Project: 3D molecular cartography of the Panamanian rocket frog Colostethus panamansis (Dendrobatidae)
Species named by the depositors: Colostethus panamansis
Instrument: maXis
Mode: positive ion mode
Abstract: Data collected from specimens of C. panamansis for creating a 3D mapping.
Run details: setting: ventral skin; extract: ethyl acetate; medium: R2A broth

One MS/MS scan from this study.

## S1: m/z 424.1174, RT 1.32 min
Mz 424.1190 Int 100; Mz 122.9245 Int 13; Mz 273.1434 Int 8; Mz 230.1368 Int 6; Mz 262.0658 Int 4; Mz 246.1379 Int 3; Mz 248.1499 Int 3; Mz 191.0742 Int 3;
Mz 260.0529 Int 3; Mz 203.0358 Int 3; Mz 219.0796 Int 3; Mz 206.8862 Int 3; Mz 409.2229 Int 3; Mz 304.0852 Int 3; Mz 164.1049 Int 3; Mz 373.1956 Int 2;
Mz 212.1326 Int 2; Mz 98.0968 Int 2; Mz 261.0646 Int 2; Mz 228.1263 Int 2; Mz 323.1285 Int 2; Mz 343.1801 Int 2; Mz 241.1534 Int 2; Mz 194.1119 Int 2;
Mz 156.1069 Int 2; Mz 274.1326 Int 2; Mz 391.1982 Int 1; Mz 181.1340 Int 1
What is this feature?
Mass differences fit C6H10O5 to 262.0658. By mass alone: 98.0968 C6H12N+.
